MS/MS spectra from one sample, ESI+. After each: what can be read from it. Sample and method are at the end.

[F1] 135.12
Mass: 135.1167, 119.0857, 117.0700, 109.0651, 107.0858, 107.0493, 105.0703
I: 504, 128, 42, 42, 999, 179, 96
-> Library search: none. Formula: undetermined. Elutes at 0.5 min.

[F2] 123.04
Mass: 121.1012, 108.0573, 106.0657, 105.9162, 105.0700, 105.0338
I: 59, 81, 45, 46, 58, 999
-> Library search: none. Formula: undetermined. Elutes at 0.5 min.

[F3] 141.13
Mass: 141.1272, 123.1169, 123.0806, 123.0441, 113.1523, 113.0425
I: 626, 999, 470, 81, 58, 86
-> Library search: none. Formula: undetermined. Elutes at 0.5 min.

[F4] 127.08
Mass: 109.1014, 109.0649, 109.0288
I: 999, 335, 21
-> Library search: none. Formula: undetermined. Elutes at 0.5 min.

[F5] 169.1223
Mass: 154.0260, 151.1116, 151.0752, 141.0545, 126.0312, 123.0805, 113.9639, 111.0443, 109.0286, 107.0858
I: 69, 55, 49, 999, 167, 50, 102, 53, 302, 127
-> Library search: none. Formula: undetermined. Low-mass fragments fit 151.1116 C10H15O+, 123.0805 C8H11O+, 111.0443 C6H7O2+, 107.0858 C8H11+. Elutes at 0.5 min.

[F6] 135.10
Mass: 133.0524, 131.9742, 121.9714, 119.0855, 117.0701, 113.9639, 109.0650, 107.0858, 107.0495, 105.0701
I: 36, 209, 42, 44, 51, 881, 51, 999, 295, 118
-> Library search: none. Formula: undetermined. Elutes at 0.5 min.

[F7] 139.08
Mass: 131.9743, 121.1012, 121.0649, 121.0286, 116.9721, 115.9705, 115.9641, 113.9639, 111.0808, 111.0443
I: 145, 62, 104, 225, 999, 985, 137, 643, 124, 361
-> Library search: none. Formula: undetermined. Elutes at 0.5 min.

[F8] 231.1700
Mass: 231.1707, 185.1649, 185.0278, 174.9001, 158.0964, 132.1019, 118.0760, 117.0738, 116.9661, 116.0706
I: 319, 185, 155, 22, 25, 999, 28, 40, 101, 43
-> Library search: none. Formula: undetermined. Low-mass fragments fit 132.1019 C6H14NO2+. Elutes at 0.5 min.

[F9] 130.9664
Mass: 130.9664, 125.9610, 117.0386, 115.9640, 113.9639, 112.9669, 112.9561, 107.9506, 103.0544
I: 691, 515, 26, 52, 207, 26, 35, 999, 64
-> Reads as inorganic or metal-containing ion. Confidence 0.80. Elutes at 0.6 min.

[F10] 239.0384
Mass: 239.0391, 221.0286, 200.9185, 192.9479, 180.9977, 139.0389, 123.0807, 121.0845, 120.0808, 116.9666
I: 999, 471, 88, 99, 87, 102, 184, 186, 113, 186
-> Reads as calcium adduct ion (CaC10H14NOCl+). Confidence 0.62. Elutes at 0.6 min.

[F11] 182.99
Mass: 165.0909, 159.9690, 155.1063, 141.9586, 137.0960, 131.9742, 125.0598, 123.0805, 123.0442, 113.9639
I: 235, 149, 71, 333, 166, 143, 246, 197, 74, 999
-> Reads as inorganic or metal-containing ion. A better scan would help confirm this. Confidence 0.78. Elutes at 0.6 min.

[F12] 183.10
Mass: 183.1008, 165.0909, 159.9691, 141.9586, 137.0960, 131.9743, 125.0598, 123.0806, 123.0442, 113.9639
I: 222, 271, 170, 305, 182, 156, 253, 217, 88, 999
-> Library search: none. Formula: undetermined. Low-mass fragments fit 137.0960 C9H13O+, 125.0598 C7H9O2+, 123.0806 C8H11O+, 123.0442 C7H7O2+. Elutes at 0.6 min.

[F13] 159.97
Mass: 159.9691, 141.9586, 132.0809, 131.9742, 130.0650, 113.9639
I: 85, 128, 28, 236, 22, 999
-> Reads as inorganic or metal-containing ion. Confidence 0.80. Elutes at 0.6 min.

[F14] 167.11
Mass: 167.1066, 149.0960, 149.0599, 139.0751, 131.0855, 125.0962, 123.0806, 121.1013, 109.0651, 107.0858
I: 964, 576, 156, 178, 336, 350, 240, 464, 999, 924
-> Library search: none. Formula: undetermined. Elutes at 0.6 min.

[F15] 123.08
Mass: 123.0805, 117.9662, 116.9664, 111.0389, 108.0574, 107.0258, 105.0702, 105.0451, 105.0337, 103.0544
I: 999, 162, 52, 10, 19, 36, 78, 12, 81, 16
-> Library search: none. Formula: undetermined. Low-mass fragments fit 105.0702 C8H9+. Elutes at 0.6 min.

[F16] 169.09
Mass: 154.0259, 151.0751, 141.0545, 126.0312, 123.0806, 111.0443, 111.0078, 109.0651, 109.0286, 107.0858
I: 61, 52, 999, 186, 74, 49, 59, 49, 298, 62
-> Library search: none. Formula: undetermined. Elutes at 0.6 min.

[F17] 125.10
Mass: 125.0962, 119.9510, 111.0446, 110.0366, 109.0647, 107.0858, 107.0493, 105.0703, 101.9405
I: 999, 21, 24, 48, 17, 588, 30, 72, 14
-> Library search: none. Formula: undetermined. Elutes at 0.6 min.

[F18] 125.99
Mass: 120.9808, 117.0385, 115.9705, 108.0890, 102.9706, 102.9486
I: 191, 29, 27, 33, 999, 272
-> Reads as inorganic or metal-containing ion. Confidence 0.80. Elutes at 0.6 min.

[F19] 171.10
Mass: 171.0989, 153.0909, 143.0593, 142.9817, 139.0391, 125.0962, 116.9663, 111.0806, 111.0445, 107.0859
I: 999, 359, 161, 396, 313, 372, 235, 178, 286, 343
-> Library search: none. Formula: undetermined. Low-mass fragments fit 125.0962 C8H13O+, 111.0806 C7H11O+, 111.0445 C6H7O2+, 107.0859 C8H11+. Elutes at 0.6 min.

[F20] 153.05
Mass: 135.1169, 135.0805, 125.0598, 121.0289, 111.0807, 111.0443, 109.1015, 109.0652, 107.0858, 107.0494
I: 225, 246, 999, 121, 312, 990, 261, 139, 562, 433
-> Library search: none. Formula: undetermined. Elutes at 0.6 min.

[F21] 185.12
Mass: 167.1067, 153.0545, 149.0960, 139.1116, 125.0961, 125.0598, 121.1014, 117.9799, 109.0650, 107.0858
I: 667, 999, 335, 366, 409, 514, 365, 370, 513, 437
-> Reads as inorganic or metal-containing ion. A better scan would help confirm this. Confidence 0.78. Elutes at 0.6 min.

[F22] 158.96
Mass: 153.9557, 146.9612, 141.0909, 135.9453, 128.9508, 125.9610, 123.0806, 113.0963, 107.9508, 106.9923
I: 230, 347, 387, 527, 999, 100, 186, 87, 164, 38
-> Reads as inorganic or metal-containing ion. Confidence 0.80. Elutes at 0.6 min.

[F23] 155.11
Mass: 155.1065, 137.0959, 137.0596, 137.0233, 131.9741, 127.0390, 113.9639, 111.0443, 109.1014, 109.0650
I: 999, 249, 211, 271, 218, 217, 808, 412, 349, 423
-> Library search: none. Formula: undetermined. Elutes at 0.6 min.

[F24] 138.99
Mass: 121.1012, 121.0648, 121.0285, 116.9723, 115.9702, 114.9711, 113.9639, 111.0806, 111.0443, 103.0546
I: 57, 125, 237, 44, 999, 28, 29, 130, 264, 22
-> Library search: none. Formula: undetermined. Elutes at 0.6 min.

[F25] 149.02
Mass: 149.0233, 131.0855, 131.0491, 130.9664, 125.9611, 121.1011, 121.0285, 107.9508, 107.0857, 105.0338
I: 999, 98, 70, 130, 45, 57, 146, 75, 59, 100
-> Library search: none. Formula: undetermined. Elutes at 0.6 min.

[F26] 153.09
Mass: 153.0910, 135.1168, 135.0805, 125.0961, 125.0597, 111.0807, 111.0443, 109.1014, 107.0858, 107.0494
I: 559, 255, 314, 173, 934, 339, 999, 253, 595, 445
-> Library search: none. Formula: undetermined. Low-mass fragments fit 135.0805 C9H11O+, 125.0961 C8H13O+, 125.0597 C7H9O2+, 111.0807 C7H11O+, 111.0443 C6H7O2+, 109.1014 C8H13+, 107.0858 C8H11+, 107.0494 C7H7O+. Elutes at 0.6 min.

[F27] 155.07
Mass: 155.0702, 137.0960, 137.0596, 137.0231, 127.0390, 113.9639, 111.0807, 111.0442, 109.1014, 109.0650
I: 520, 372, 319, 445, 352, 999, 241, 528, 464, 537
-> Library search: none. Formula: undetermined. Low-mass fragments fit 127.0390 C6H7O3+, 111.0807 C7H11O+, 111.0442 C6H7O2+, 109.0650 C7H9O+. Elutes at 0.7 min.

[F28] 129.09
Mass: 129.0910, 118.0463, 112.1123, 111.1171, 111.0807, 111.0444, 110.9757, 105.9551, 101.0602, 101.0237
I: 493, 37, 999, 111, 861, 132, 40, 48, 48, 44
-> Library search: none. Formula: undetermined. Low-mass fragments fit 111.0807 C7H11O+. Elutes at 0.7 min.

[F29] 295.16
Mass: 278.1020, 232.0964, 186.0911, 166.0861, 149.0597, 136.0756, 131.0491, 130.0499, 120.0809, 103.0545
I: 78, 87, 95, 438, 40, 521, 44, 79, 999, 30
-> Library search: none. Formula: undetermined. Low-mass fragments fit 136.0756 C8H10NO+, 130.0499 C5H8NO3+, 120.0809 C8H10N+. Commonly read as 136.0756 (tyrosine immonium), 120.0809 (phenylalanine immonium), though other structures fit. Elutes at 0.7 min.

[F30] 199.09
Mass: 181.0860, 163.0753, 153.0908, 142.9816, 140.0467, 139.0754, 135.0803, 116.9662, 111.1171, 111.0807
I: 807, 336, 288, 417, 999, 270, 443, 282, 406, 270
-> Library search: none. Formula: undetermined. Low-mass fragments fit 135.0803 C9H11O+, 111.1171 C8H15+, 111.0807 C7H11O+. Elutes at 0.7 min.

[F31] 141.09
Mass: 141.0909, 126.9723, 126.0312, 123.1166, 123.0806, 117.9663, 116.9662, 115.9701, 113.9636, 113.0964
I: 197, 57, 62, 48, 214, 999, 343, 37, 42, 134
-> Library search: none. Formula: undetermined. Low-mass fragments fit 123.0806 C8H11O+, 113.0964 C7H13O+. Elutes at 0.7 min.

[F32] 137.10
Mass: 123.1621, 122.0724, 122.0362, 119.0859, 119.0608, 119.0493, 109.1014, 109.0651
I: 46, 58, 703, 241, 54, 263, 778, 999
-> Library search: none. Formula: undetermined. Elutes at 0.7 min.

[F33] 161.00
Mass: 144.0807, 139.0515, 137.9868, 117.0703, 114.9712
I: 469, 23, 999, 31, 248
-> Reads as inorganic or metal-containing ion. A better scan would help confirm this. Confidence 0.78. Elutes at 0.7 min.

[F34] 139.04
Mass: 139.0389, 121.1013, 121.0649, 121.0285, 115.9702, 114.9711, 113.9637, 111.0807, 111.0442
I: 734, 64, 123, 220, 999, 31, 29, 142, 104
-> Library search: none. Formula: undetermined. Low-mass fragments fit 111.0442 C6H7O2+. Elutes at 0.7 min.

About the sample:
Listed for the study as a whole: Homo sapiens, Felis catus
MS platform: qExactive
Preparation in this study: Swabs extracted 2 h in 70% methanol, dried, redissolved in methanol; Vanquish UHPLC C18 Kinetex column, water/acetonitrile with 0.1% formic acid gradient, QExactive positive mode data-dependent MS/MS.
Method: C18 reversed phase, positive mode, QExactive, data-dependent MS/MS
Extract: 70% methanol swab extract
Dataset: Fermentation Festival Samples GNPS
Keywords: Fermentation
